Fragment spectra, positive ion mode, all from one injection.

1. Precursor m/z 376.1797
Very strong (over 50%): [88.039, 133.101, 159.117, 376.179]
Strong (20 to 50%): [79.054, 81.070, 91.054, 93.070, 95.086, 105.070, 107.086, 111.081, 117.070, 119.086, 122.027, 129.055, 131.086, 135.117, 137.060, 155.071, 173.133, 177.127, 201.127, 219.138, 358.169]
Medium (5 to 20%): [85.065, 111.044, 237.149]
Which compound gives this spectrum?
Ion formula probably C17H30NO6S+. Confidence 0.78. RT = 122 s.
Annotated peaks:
- 79.054 = C6H7+
- 81.070 = C6H9+
- 85.065 = C5H9O+
- 88.039 = C3H6NO2+
- 91.054 = C7H7+
- 93.070 = C7H9+
- 95.086 = C7H11+
- 105.070 = C8H9+
- 107.086 = C8H11+
- 111.044 = C6H7O2+
- 111.081 = C7H11O+
- 117.070 = C9H9+
- 119.086 = C9H11+
- 122.027 = C3H8NO2S+
- 129.055 = C6H9O3+
- 131.086 = C10H11+
- 133.101 = C10H13+
- 135.117 = C10H15+
- 137.060 = C8H9O2+
- 155.071 = C8H11O3+
- 159.117 = C12H15+
- 173.133 = C13H17+
- 177.127 = C12H17O+
- 201.127 = C14H17O+
- 219.138 = C14H19O2+
- 237.149 = C14H21O3+
- 358.169 = C17H28NO5S+ (H2O lost)
- 376.179 = C17H30NO6S+ (precursor)

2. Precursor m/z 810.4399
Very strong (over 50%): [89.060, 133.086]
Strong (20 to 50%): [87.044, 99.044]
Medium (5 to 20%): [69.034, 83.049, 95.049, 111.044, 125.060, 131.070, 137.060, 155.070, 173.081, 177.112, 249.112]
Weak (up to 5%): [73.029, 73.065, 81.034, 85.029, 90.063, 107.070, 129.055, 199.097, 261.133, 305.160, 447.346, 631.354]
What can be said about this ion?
Fragments with one fitting formula: 89.060 C4H9O2+, 87.044 C4H7O2+, 69.034 C4H5O+. No confident formula. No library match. RT = 120 s

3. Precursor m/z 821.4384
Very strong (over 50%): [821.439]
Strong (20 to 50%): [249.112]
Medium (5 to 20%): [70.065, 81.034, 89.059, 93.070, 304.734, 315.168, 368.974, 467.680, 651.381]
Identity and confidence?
Fragments with one fitting formula: 93.070 C7H9+, 89.059 C4H9O2+, 81.034 C5H5O+, 70.065 C4H8N+. No confident formula. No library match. RT = 121 s

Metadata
Organism: Homo sapiens
Mass spectrometer: Q Exactive
Study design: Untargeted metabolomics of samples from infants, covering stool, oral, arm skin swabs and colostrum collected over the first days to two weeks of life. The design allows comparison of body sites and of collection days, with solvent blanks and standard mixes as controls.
Extract: ethanol-water (9:1)
Time: day 7
Material: feces
Method: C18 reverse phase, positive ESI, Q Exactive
